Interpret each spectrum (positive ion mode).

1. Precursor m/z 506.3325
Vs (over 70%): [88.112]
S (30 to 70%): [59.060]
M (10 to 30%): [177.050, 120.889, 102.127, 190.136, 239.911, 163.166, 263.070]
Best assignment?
Low-mass fragments fit 102.127 C6H16N+, 88.112 C5H14N+, 59.060 C2H7N2+. tR 988 s. Energy setting: 30.

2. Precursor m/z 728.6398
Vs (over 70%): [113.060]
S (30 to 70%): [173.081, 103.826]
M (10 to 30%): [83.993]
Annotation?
Best ion formula, uncertain: C43H86NO7+. This scan alone may not settle the call. Estimated probability 0.79. tR 990 s. Energy setting: 30.
Annotated peaks: 113.060: C6H9O2+; 173.081: C8H13O4+

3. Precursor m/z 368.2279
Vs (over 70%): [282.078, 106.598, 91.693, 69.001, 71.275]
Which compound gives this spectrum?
Best ion formula, uncertain: C16H34NO8+. Another ion of the same compound would help confirm this. Some main peaks are unassigned, so the spectrum may be mixed. tR 999 s. Energy setting: 30.

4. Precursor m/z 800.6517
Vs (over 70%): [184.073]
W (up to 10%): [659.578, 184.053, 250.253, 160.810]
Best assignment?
Probably PC O-38:2, C46H90NO7P, as [M+H]+. Estimated probability 0.72. The spectrum may be mixed. tR 1000 s. Energy setting: 30.
Annotated peaks: 184.073: C5H15NO4P+

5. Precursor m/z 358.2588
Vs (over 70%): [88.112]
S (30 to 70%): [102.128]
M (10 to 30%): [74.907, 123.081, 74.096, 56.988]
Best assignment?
Best ion formula, uncertain: C19H36NO5+. Another ion of the same compound would help confirm this. Estimated probability 0.88. The spectrum may be mixed. tR 1002 s. Energy setting: 30.
Annotated peaks: 74.096: C4H12N+; 88.112: C5H14N+; 102.128: C6H16N+; 123.081: C8H11O+

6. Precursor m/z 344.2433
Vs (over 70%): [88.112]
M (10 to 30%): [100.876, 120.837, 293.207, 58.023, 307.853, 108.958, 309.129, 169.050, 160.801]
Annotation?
Ranked ion formulas (unconfirmed): C18H34NO5+ 0.17. Low-mass fragments fit 88.112 C5H14N+. The spectrum may be mixed. tR 1002 s. Energy setting: 30.

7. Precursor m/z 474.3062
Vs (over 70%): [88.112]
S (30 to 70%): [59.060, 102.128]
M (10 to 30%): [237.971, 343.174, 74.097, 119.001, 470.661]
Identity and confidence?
Low-mass fragments fit 102.128 C6H16N+, 88.112 C5H14N+, 74.097 C4H12N+, 59.060 C2H7N2+. The spectrum may be mixed. tR 1002 s. Energy setting: 30.

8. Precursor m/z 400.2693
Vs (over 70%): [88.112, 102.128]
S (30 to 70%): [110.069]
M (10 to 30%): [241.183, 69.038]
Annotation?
Best ion formula, uncertain: C21H38NO6+. This scan alone may not settle the call. Estimated probability 0.71. The spectrum may be mixed. tR 1004 s. Energy setting: 30.
Annotated peaks: 88.112: C5H14N+; 102.128: C6H16N+

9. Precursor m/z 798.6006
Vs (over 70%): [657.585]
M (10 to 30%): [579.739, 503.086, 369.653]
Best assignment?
Best ion formula, uncertain: C45H85NO8P+. tR 1015 s. Energy setting: 30.

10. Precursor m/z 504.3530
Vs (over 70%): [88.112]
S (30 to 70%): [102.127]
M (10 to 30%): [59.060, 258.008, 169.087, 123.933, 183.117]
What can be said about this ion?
Low-mass fragments fit 102.127 C6H16N+, 88.112 C5H14N+, 59.060 C2H7N2+. The spectrum may be mixed. tR 1016 s. Energy setting: 30.

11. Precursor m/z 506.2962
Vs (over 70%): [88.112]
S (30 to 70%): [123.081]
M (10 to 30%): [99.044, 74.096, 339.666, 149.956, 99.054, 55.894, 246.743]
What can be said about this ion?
Ranked ion formulas (unconfirmed): C24H44NO10+ 0.42. Low-mass fragments fit 123.081 C8H11O+, 99.044 C5H7O2+, 88.112 C5H14N+, 74.096 C4H12N+. The spectrum may be mixed. tR 1019 s. Energy setting: 30.

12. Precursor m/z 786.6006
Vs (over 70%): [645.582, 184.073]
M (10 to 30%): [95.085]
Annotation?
Ion formula C44H85NO8P+; adduct and structure open. Class: Glycerophospholipids. Estimated probability 0.99. tR 1019 s. Energy setting: 30.
Annotated peaks: 95.085: C7H11+; 184.073: C5H15NO4P+; 645.582: C42H77O4+ (C2H8NO4P lost)

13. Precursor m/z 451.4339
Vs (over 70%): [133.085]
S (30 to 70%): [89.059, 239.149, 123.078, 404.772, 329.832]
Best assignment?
Ion formula C29H56NO2+; adduct and structure open. What was isolated is the M+1 isotope of that ion. The spectrum may be mixed. tR 1025 s. Energy setting: 30.

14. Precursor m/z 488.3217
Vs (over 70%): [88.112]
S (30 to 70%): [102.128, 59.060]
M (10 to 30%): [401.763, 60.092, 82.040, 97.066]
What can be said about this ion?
Low-mass fragments fit 102.128 C6H16N+, 88.112 C5H14N+, 82.040 C3H4N3+, 59.060 C2H7N2+. The spectrum may be mixed. tR 1025 s. Energy setting: 30.

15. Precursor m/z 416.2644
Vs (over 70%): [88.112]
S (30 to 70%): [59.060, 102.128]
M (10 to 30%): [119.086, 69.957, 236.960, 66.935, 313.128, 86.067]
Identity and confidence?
Low-mass fragments fit 119.086 C9H11+, 102.128 C6H16N+, 88.112 C5H14N+, 59.060 C2H7N2+. The spectrum may be mixed. tR 1028 s. Energy setting: 30.

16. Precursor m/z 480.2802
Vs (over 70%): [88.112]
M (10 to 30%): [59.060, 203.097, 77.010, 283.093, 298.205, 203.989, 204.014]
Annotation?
Low-mass fragments fit 88.112 C5H14N+, 59.060 C2H7N2+. The spectrum may be mixed. tR 1031 s. Energy setting: 30.

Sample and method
Organism or sample type: Caenorhabditis elegans
MS platform: Thermo Orbitrap ID-X Tribrid
Study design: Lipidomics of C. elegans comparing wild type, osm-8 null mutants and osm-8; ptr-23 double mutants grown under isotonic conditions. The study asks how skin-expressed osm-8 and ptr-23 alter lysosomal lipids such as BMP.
Genotype: osm-8(dr170) mutant
Time: day 1 adult
Method: positive mode lipidomics, C18
Medium: NGM plates with OP50, 51 mM NaCl
Material: whole worms (day 1 adults)
Study: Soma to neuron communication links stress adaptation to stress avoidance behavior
